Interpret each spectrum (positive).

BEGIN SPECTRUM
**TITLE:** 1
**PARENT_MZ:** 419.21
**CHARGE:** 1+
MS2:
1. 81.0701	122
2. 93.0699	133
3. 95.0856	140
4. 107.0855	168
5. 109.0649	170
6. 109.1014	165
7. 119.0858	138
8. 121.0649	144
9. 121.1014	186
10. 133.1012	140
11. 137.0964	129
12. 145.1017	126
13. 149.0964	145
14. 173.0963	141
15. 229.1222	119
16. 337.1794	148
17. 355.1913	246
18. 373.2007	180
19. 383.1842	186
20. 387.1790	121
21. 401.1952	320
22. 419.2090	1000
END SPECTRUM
Fragments with one fitting formula: 149.0964 C10H13O+, 137.0964 C9H13O+, 121.1014 C9H13+, 121.0649 C8H9O+, 119.0858 C9H11+, 109.1014 C8H13+, 109.0649 C7H9O+, 107.0855 C8H11+, 95.0856 C7H11+, 93.0699 C7H9+, 81.0701 C6H9+. Elutes at 448 s.

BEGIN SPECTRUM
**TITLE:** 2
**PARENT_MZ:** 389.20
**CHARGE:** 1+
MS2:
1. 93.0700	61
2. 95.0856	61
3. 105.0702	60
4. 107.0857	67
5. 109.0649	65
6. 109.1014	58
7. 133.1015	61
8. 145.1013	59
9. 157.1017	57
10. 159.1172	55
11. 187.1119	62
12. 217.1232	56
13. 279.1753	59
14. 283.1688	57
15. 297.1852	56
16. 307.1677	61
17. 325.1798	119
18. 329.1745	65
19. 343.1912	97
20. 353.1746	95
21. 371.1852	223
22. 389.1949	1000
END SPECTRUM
Fragments with one fitting formula: 159.1172 C12H15+, 109.1014 C8H13+, 109.0649 C7H9O+, 107.0857 C8H11+, 105.0702 C8H9+, 95.0856 C7H11+, 93.0700 C7H9+. Elutes at 450 s.

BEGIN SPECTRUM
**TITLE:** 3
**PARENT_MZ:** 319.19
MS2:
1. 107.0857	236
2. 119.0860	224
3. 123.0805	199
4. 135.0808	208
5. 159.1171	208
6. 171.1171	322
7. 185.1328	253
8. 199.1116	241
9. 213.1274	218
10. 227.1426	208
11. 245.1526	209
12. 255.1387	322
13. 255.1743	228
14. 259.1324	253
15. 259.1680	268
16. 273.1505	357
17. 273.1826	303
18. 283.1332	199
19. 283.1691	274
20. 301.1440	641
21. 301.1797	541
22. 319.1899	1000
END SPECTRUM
Fragments with one fitting formula: 171.1171 C13H15+, 159.1171 C12H15+, 135.0808 C9H11O+, 123.0805 C8H11O+, 119.0860 C9H11+, 107.0857 C8H11+. Elutes at 451 s.

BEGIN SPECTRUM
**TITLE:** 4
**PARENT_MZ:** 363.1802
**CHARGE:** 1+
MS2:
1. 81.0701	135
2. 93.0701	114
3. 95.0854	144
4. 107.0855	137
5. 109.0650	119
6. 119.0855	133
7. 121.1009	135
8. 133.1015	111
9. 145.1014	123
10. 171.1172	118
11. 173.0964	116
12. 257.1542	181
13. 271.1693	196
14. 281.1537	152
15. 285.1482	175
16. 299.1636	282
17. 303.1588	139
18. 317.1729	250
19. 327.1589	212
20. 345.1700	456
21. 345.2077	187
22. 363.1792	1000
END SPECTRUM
Fragments with one fitting formula: 171.1172 C13H15+, 121.1009 C9H13+, 119.0855 C9H11+, 109.0650 C7H9O+, 107.0855 C8H11+, 95.0854 C7H11+, 93.0701 C7H9+, 81.0701 C6H9+. Elutes at 452 s.

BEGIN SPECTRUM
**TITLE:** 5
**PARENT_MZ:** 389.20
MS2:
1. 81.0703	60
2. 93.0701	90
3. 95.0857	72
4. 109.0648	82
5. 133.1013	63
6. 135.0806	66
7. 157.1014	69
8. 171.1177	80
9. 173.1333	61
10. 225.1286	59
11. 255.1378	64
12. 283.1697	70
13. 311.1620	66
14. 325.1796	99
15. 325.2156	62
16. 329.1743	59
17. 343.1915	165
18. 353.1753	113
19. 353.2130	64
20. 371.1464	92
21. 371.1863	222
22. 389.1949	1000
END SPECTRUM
Fragments with one fitting formula: 135.0806 C9H11O+, 109.0648 C7H9O+, 95.0857 C7H11+, 93.0701 C7H9+, 81.0703 C6H9+. Elutes at 456 s.

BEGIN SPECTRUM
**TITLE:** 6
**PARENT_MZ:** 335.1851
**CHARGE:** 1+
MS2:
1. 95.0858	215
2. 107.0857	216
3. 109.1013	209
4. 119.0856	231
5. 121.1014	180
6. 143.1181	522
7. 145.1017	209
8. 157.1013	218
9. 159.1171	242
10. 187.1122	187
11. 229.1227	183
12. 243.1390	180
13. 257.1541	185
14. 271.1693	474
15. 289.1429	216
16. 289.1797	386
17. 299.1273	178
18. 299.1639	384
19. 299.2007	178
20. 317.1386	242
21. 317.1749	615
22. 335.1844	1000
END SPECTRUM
Fragments with one fitting formula: 159.1171 C12H15+, 143.1181 C7H15N2O+, 121.1014 C9H13+, 119.0856 C9H11+, 109.1013 C8H13+, 107.0857 C8H11+, 95.0858 C7H11+. Elutes at 457 s.

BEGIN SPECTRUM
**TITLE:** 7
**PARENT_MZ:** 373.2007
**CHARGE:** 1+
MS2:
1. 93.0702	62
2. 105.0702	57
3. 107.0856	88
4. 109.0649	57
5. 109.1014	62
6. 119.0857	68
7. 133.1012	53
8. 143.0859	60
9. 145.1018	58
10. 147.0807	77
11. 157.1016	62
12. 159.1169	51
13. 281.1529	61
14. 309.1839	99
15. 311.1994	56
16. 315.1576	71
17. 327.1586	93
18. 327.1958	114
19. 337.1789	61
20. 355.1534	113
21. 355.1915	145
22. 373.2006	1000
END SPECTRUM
Fragments with one fitting formula: 159.1169 C12H15+, 143.0859 C11H11+, 119.0857 C9H11+, 109.1014 C8H13+, 109.0649 C7H9O+, 107.0856 C8H11+, 105.0702 C8H9+, 93.0702 C7H9+. Elutes at 458 s.

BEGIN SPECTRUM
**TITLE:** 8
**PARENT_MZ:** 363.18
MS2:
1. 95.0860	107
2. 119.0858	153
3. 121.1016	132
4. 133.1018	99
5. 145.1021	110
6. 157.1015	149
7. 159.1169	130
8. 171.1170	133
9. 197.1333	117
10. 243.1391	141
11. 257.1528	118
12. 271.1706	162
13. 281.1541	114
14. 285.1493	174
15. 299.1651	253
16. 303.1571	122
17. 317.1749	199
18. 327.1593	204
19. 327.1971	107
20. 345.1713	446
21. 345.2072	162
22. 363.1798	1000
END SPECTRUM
Fragments with one fitting formula: 171.1170 C13H15+, 159.1169 C12H15+, 121.1016 C9H13+, 119.0858 C9H11+, 95.0860 C7H11+. Elutes at 459 s.

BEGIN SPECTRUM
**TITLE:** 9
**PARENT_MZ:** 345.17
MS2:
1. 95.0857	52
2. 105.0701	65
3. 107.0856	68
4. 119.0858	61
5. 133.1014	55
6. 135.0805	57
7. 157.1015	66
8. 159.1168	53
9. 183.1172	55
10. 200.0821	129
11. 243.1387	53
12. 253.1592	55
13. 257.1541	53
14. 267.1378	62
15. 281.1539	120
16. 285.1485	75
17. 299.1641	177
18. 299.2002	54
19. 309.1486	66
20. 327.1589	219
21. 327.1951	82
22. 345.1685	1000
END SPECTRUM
Fragments with one fitting formula: 159.1168 C12H15+, 135.0805 C9H11O+, 119.0858 C9H11+, 107.0856 C8H11+, 105.0701 C8H9+, 95.0857 C7H11+. Elutes at 460 s.

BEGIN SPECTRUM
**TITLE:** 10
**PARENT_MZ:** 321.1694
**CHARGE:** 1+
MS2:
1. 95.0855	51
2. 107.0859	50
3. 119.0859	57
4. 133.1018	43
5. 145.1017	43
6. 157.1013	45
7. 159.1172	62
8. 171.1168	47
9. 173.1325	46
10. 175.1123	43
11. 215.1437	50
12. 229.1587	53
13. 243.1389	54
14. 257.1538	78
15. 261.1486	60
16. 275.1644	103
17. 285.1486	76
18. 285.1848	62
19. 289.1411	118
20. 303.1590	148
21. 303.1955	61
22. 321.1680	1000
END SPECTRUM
Fragments with one fitting formula: 173.1325 C13H17+, 171.1168 C13H15+, 159.1172 C12H15+, 119.0859 C9H11+, 107.0859 C8H11+, 95.0855 C7H11+. Elutes at 466 s.

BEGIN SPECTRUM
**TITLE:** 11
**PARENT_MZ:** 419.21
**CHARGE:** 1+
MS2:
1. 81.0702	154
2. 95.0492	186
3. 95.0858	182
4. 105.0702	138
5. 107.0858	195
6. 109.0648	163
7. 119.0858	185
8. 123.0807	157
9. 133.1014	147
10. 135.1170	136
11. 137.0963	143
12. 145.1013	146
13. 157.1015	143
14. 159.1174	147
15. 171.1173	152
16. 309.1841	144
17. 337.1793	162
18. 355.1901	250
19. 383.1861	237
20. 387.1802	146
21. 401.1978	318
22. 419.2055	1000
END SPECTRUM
Fragments with one fitting formula: 171.1173 C13H15+, 159.1174 C12H15+, 137.0963 C9H13O+, 135.1170 C10H15+, 123.0807 C8H11O+, 119.0858 C9H11+, 109.0648 C7H9O+, 107.0858 C8H11+, 105.0702 C8H9+, 95.0858 C7H11+, 95.0492 C6H7O+, 81.0702 C6H9+. Elutes at 467 s.

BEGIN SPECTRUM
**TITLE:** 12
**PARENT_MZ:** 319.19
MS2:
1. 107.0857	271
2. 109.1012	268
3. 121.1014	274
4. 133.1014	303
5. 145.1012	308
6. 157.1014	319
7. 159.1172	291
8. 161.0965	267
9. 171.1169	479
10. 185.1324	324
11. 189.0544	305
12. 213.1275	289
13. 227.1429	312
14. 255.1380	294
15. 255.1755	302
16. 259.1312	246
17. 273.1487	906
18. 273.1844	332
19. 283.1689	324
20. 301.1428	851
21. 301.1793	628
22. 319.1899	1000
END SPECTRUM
Fragments with one fitting formula: 171.1169 C13H15+, 159.1172 C12H15+, 121.1014 C9H13+, 109.1012 C8H13+, 107.0857 C8H11+. Elutes at 469 s.

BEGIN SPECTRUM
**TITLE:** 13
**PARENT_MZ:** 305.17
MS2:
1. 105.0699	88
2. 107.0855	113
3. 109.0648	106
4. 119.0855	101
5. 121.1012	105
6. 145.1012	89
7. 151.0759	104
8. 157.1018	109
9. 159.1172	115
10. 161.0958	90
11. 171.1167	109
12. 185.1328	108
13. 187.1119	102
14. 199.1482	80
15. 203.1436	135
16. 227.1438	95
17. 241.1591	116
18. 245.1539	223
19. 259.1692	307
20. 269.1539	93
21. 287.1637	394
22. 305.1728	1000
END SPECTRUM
Fragments with one fitting formula: 171.1167 C13H15+, 159.1172 C12H15+, 121.1012 C9H13+, 119.0855 C9H11+, 109.0648 C7H9O+, 107.0855 C8H11+, 105.0699 C8H9+. Elutes at 471 s.

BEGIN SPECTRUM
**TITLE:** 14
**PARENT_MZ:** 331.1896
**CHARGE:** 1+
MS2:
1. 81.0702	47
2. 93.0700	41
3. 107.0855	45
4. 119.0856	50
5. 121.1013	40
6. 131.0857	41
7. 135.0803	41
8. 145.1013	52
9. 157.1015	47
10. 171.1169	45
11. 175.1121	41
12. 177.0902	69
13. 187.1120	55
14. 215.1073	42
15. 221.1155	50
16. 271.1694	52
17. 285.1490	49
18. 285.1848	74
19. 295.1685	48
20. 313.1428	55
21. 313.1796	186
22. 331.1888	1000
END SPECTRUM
Fragments with one fitting formula: 171.1169 C13H15+, 135.0803 C9H11O+, 131.0857 C10H11+, 121.1013 C9H13+, 119.0856 C9H11+, 107.0855 C8H11+, 93.0700 C7H9+, 81.0702 C6H9+. Elutes at 472 s.

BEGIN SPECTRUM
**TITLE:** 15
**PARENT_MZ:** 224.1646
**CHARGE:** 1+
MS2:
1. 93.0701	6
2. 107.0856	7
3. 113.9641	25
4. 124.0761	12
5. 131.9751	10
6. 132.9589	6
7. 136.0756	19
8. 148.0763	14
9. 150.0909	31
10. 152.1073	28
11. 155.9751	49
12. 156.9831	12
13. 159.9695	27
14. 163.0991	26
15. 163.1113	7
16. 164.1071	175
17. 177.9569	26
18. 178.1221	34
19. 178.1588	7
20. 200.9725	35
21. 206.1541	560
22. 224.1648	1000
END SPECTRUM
Fragments with one fitting formula: 164.1071 C10H14NO+, 152.1073 C9H14NO+. Elutes at 478 s.

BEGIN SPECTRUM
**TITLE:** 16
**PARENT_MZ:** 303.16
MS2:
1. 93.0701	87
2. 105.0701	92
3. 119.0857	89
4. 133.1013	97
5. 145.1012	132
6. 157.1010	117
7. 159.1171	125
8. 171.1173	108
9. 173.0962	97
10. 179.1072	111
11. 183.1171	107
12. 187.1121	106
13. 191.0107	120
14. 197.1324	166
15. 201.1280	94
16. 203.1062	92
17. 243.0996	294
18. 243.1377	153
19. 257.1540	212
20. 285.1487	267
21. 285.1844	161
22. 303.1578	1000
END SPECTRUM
Fragments with one fitting formula: 171.1173 C13H15+, 159.1171 C12H15+, 119.0857 C9H11+, 105.0701 C8H9+, 93.0701 C7H9+. Elutes at 480 s.

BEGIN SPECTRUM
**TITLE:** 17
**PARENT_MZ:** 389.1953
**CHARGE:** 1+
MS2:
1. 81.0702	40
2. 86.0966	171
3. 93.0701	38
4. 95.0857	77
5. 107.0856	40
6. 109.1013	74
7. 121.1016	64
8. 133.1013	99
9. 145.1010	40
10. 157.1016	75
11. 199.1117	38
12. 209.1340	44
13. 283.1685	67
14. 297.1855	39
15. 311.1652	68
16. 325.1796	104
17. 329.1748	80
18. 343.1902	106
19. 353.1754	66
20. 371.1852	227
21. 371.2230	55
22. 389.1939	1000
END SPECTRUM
Fragments with one fitting formula: 121.1016 C9H13+, 109.1013 C8H13+, 107.0856 C8H11+, 95.0857 C7H11+, 93.0701 C7H9+, 86.0966 C5H12N+, 81.0702 C6H9+. Commonly read as 86.0966 (leucine or isoleucine immonium), though other structures fit. Elutes at 482 s.

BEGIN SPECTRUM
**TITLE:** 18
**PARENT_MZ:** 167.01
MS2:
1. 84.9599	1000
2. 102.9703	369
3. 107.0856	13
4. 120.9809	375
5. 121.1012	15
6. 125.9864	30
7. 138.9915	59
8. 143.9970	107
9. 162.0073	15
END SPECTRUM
Likely calcium adduct ion: CaC3H8N2O2Na+. Estimated probability 0.86. Elutes at 483 s.

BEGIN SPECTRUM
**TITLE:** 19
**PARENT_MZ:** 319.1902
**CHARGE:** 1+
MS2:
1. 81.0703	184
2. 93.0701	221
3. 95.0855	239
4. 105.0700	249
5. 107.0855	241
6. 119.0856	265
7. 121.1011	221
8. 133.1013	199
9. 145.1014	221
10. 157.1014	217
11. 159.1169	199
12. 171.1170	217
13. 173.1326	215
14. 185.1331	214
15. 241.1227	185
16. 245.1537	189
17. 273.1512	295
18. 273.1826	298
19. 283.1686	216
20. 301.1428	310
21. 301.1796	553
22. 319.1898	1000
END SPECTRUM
Fragments with one fitting formula: 173.1326 C13H17+, 171.1170 C13H15+, 159.1169 C12H15+, 121.1011 C9H13+, 119.0856 C9H11+, 107.0855 C8H11+, 105.0700 C8H9+, 95.0855 C7H11+, 93.0701 C7H9+, 81.0703 C6H9+. Elutes at 484 s.

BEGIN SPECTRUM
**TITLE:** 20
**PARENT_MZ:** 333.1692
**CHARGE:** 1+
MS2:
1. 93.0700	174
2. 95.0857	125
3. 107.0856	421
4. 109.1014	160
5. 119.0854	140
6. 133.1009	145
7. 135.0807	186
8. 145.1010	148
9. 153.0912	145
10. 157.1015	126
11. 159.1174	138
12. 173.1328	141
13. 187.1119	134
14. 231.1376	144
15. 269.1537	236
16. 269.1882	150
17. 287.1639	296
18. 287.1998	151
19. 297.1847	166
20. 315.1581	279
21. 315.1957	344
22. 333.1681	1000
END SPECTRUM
Fragments with one fitting formula: 173.1328 C13H17+, 159.1174 C12H15+, 153.0912 C9H13O2+, 135.0807 C9H11O+, 119.0854 C9H11+, 109.1014 C8H13+, 107.0856 C8H11+, 95.0857 C7H11+, 93.0700 C7H9+. Elutes at 484 s.

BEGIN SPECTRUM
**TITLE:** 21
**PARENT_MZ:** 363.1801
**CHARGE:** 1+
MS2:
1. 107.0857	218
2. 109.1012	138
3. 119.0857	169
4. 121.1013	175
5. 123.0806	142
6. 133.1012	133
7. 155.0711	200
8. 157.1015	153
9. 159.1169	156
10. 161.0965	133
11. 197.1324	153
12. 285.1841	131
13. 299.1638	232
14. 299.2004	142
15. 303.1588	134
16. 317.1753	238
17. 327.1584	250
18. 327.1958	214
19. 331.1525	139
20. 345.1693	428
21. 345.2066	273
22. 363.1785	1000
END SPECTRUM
Fragments with one fitting formula: 159.1169 C12H15+, 123.0806 C8H11O+, 121.1013 C9H13+, 119.0857 C9H11+, 109.1012 C8H13+, 107.0857 C8H11+. Elutes at 485 s.

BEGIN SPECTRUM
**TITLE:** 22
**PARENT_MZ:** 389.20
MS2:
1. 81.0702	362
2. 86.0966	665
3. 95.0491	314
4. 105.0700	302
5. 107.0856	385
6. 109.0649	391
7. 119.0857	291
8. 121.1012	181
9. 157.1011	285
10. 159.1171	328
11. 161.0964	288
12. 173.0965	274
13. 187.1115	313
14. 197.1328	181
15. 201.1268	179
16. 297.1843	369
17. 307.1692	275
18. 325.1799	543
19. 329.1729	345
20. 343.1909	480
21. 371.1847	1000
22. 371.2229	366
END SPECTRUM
Fragments with one fitting formula: 159.1171 C12H15+, 121.1012 C9H13+, 119.0857 C9H11+, 109.0649 C7H9O+, 107.0856 C8H11+, 105.0700 C8H9+, 95.0491 C6H7O+, 86.0966 C5H12N+, 81.0702 C6H9+. Commonly read as 86.0966 (leucine or isoleucine immonium), though other structures fit. Elutes at 488 s.

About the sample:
Source given for the study: environmental samples
Mass spectrometer: Q Exactive
Latitude and longitude as deposited: 34.85 N, 121.46 W
Extract: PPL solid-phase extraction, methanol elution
Material: seawater dissolved organic matter
Method: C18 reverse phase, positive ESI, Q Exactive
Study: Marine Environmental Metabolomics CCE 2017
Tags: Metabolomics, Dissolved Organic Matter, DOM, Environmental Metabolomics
